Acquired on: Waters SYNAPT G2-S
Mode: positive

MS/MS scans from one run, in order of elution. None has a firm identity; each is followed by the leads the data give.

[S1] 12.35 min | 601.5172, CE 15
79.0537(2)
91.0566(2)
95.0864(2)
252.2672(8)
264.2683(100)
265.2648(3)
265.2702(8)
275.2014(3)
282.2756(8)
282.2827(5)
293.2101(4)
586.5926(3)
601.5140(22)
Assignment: Best ion formula, uncertain: C39H69O4+. This scan alone may not settle the call. Much of the strong signal is not assigned to this ion.

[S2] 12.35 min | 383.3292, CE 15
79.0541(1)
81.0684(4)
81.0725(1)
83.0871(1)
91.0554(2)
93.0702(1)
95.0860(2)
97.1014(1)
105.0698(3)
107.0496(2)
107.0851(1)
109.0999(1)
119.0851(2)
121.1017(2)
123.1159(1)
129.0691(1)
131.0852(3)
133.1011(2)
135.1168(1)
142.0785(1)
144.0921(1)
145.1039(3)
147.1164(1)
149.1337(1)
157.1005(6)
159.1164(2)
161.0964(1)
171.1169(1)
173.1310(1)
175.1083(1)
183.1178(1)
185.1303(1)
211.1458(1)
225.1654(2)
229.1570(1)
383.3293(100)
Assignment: Best ion formula, uncertain: C27H43O+. Class: Steroids and steroid derivatives.
Assigned peaks: 383.3293 C27H43O+ (precursor); 229.1570 C16H21O+; 225.1654 C17H21+; 211.1458 C16H19+; 185.1303 C14H17+; 183.1178 C14H15+; 173.1310 C13H17+; 171.1169 C13H15+; 161.0964 C11H13O+; 159.1164 C12H15+; 157.1005 C12H13+; 149.1337 C11H17+; 147.1164 C11H15+; 135.1168 C10H15+; 133.1011 C10H13+; 131.0852 C10H11+; 129.0691 C10H9+; 123.1159 C9H15+; 121.1017 C9H13+; 119.0851 C9H11+; 109.0999 C8H13+; 107.0851 C8H11+; 107.0496 C7H7O+; 105.0698 C8H9+; 97.1014 C7H13+; 95.0860 C7H11+; 93.0702 C7H9+; 91.0554 C7H7+; 81.0684 C6H9+; 79.0541 C6H7+

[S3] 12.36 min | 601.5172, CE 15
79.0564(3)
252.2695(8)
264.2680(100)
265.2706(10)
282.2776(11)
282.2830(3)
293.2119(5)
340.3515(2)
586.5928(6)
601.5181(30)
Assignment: Best ion formula, uncertain: C39H69O4+. This scan alone may not settle the call. Much of the strong signal is not assigned to this ion.

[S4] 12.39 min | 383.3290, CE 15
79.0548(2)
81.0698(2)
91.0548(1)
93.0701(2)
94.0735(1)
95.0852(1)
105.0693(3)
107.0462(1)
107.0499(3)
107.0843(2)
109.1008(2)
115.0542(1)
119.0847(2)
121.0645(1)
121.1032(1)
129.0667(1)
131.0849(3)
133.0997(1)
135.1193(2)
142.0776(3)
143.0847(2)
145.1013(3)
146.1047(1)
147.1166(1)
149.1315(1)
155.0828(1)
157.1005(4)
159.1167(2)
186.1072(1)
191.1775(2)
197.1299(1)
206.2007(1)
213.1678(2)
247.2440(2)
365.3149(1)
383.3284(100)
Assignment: Best ion formula, uncertain: C27H43O+.
Chance of each structure: 7alpha,25-dihydroxycholesterol, CC(CCCC(C)(C)O)C1CCC2C3C(O)C=C4CC(O)CCC4(C)C3CCC12C as [M+H-2H2O]+ (0.08); CC(C)CCCC(C)C1CCC2C3=CC=C4CC(O)C=CC4(C)C3CCC21C as [M+H]+ (0.06); cholest-5-ene-3beta,7alpha,26-triol, CC(CO)CCCC(C)C1CCC2C3C(O)C=C4CC(O)CCC4(C)C3CCC12C as [M+H-2H2O]+ (0.04); something else (0.82)
Assigned peaks: 383.3284 C27H43O+ (precursor); 365.3149 C27H41+ loss of H2O; 197.1299 C15H17+; 191.1775 C14H23+; 159.1167 C12H15+; 157.1005 C12H13+; 149.1315 C11H17+; 147.1166 C11H15+; 145.1013 C11H13+; 143.0847 C11H11+; 133.0997 C10H13+; 131.0849 C10H11+; 121.0645 C8H9O+; 119.0847 C9H11+; 115.0542 C9H7+; 109.1008 C8H13+; 107.0843 C8H11+; 107.0499 C7H7O+; 105.0693 C8H9+; 95.0852 C7H11+; 93.0701 C7H9+; 91.0548 C7H7+; 81.0698 C6H9+; 79.0548 C6H7+

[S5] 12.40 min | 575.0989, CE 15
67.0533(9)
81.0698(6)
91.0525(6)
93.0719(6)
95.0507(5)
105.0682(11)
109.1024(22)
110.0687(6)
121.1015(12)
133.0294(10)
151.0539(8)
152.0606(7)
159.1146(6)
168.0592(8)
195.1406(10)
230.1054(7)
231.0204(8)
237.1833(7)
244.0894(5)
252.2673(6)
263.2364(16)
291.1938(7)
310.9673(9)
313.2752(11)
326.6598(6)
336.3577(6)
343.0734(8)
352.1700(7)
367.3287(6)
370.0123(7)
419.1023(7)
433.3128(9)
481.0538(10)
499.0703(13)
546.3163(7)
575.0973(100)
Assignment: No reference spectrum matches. Formula: undetermined. Fragments with one fitting formula: 121.1015 C9H13+, 109.1024 C8H13+. The spectrum may be mixed.

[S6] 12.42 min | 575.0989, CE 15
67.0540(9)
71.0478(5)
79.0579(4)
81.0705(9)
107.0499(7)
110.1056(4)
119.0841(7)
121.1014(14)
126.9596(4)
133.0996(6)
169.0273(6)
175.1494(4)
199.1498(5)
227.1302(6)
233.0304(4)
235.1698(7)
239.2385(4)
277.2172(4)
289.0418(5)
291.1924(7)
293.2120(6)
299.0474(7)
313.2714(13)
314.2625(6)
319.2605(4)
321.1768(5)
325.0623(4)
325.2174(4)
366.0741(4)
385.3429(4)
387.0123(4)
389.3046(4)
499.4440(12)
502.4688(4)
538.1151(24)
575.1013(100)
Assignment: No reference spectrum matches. Formula: undetermined. Fragments with one fitting formula: 121.1014 C9H13+, 81.0705 C6H9+. The spectrum may be mixed.

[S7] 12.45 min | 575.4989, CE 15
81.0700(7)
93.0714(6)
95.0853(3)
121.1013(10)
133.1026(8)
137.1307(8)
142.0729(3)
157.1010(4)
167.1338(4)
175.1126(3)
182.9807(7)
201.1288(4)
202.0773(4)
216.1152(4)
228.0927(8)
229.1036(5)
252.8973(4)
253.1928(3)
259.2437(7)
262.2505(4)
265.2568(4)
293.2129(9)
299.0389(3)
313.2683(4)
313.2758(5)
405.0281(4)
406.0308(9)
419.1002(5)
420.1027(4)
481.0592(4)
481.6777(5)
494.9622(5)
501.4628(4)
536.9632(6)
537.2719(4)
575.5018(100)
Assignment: Best ion formula, uncertain: C37H67O4+. This scan alone may not settle the call.

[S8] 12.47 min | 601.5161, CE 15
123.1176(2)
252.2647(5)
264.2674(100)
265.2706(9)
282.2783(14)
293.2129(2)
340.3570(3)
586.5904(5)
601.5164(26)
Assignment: Best ion formula, uncertain: C39H69O4+. This scan alone may not settle the call. Much of the strong signal is not assigned to this ion.

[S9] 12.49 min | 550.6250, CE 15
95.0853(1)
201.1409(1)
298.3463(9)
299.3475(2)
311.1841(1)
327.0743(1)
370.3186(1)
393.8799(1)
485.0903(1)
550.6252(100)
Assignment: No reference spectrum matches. Ranked ion formulas (unconfirmed): C38H80N+ 0.17.

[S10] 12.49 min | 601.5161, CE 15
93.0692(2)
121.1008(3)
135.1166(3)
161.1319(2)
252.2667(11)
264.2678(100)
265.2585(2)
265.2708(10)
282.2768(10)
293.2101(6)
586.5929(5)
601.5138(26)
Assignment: Best ion formula, uncertain: C39H69O4+. This scan alone may not settle the call. Much of the strong signal is not assigned to this ion.

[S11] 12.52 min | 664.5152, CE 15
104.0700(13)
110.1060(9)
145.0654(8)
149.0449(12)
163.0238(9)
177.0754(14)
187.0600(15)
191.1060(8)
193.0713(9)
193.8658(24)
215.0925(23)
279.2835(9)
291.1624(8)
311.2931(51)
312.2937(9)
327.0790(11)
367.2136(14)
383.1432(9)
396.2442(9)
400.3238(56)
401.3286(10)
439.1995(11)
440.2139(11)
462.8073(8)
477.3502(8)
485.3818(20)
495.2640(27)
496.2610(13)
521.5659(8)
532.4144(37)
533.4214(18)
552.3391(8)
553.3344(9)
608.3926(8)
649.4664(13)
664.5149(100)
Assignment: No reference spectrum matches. Ranked ion formulas (unconfirmed): C39H70NO7+ 0.25. Fragments with one fitting formula: 104.0700 C4H10NO2+.

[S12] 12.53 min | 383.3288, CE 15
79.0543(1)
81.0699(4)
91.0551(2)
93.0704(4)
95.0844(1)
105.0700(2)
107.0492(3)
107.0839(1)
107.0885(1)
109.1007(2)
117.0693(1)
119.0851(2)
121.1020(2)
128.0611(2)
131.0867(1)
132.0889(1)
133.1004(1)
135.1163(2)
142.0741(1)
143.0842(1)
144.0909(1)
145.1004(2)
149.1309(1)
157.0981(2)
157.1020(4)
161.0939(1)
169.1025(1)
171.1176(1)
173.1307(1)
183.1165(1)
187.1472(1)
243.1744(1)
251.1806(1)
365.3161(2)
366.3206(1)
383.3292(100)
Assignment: Best ion formula, uncertain: C27H43O+.
Chance of each structure: CC(C)CCCC(C)C1CCC2C3=CC(=O)C45CC4CCC5(C)C3CCC21C as [M+H]+ (0.19); 3,5-cholestadien-7-one, CC(C)CCCC(C)C1CCC2C3C(=O)C=C4C=CCCC4(C)C3CCC12C as [M+H]+ (0.10); alfacalcidol, C=C1C(=CC=C2CCCC3(C)C2CCC3C(C)CCCC(C)C)CC(O)CC1O as [M+H-H2O]+ (0.08); CC(C)CCCC(C)C1CCC2C3=CC=C4CC(O)C=CC4(C)C3CCC21C as [M+H]+ (0.06); something else (0.57)
Assigned peaks: 383.3292 C27H43O+ (precursor); 365.3161 C27H41+ loss of H2O; 243.1744 C17H23O+; 187.1472 C14H19+; 183.1165 C14H15+; 173.1307 C13H17+; 171.1176 C13H15+; 161.0939 C11H13O+; 157.1020 C12H13+; 149.1309 C11H17+; 145.1004 C11H13+; 143.0842 C11H11+; 135.1163 C10H15+; 133.1004 C10H13+; 131.0867 C10H11+; 121.1020 C9H13+; 119.0851 C9H11+; 117.0693 C9H9+; 109.1007 C8H13+; 107.0839 C8H11+; 107.0492 C7H7O+; 105.0700 C8H9+; 95.0844 C7H11+; 93.0704 C7H9+; 91.0551 C7H7+; 81.0699 C6H9+; 79.0543 C6H7+

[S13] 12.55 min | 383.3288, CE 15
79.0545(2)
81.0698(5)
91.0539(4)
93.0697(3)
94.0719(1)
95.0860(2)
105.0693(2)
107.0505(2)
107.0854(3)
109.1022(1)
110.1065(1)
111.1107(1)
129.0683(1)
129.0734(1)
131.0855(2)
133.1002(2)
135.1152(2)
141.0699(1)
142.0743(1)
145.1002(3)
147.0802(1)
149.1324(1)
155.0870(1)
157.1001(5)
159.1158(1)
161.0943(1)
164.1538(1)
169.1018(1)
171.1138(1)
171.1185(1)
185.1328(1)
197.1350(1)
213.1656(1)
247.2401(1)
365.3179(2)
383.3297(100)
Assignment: Best ion formula, uncertain: C27H43O+.
Chance of each structure: 7alpha,25-dihydroxycholesterol, CC(CCCC(C)(C)O)C1CCC2C3C(O)C=C4CC(O)CCC4(C)C3CCC12C as [M+H-2H2O]+ (0.06); CC(C)CCCC(C)C1CCC2C3=CC=C4CC(O)C=CC4(C)C3CCC21C as [M+H]+ (0.04); cholest-5-ene-3beta,7alpha,26-triol, CC(CO)CCCC(C)C1CCC2C3C(O)C=C4CC(O)CCC4(C)C3CCC12C as [M+H-2H2O]+ (0.04); something else (0.86)
Assigned peaks: 383.3297 C27H43O+ (precursor); 365.3179 C27H41+ loss of H2O; 247.2401 C18H31+; 185.1328 C14H17+; 169.1018 C13H13+; 161.0943 C11H13O+; 159.1158 C12H15+; 157.1001 C12H13+; 149.1324 C11H17+; 147.0802 C10H11O+; 145.1002 C11H13+; 141.0699 C11H9+; 135.1152 C10H15+; 133.1002 C10H13+; 131.0855 C10H11+; 129.0683 C10H9+; 109.1022 C8H13+; 107.0854 C8H11+; 107.0505 C7H7O+; 105.0693 C8H9+; 95.0860 C7H11+; 93.0697 C7H9+; 91.0539 C7H7+; 81.0698 C6H9+; 79.0545 C6H7+

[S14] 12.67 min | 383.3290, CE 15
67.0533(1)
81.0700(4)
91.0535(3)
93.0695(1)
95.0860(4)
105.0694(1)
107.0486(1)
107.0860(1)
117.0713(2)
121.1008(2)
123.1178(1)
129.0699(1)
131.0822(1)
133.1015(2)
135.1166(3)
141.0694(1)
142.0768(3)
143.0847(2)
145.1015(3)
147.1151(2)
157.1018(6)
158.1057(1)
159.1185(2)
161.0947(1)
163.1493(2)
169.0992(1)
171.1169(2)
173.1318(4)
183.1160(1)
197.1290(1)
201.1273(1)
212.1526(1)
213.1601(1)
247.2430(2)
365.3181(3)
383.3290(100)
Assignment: [M+H-H2O]+ of C27H44O2; a weak lead is alfacalcidol, C=C1C(=CC=C2CCCC3(C)C2CCC3C(C)CCCC(C)C)CC(O)CC1O or something close to it.
Chance of each structure: alfacalcidol, C=C1C(=CC=C2CCCC3(C)C2CCC3C(C)CCCC(C)C)CC(O)CC1O as [M+H-H2O]+ (0.39); CC(C)CCCC(C)C1CCC2C3=CC=C4CC(O)C=CC4(C)C3CCC21C as [M+H]+ (0.13); 3,5-cholestadien-7-one, CC(C)CCCC(C)C1CCC2C3C(=O)C=C4C=CCCC4(C)C3CCC12C as [M+H]+ (0.08); C=C1CCC(O)(O)CC1=CC=C1CCCC2(C)C1CCC2C(C)CCCC(C)C as [M+H-H2O]+ (0.05); something else (0.35)
Assigned peaks: 383.3290 C27H43O+ (precursor); 365.3181 C27H41+ loss of H2O; 247.2430 C18H31+; 201.1273 C14H17O+; 183.1160 C14H15+; 173.1318 C13H17+; 171.1169 C13H15+; 169.0992 C13H13+; 163.1493 C12H19+; 161.0947 C11H13O+; 157.1018 C12H13+; 147.1151 C11H15+; 145.1015 C11H13+; 143.0847 C11H11+; 141.0694 C11H9+; 135.1166 C10H15+; 133.1015 C10H13+; 129.0699 C10H9+; 123.1178 C9H15+; 121.1008 C9H13+; 107.0860 C8H11+; 107.0486 C7H7O+; 105.0694 C8H9+; 95.0860 C7H11+; 93.0695 C7H9+; 91.0535 C7H7+; 81.0700 C6H9+; 67.0533 C5H7+

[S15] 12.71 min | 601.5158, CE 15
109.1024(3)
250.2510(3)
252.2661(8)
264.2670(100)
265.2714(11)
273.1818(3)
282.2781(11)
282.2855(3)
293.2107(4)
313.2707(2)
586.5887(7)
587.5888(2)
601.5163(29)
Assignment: Best ion formula, uncertain: C39H69O4+. This scan alone may not settle the call. Much of the strong signal is not assigned to this ion.

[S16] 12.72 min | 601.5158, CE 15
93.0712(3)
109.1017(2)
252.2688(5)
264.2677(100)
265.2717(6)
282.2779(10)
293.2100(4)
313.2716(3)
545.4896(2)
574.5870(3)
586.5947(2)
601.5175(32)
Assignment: Best ion formula, uncertain: C39H69O4+. This scan alone may not settle the call. Much of the strong signal is not assigned to this ion.
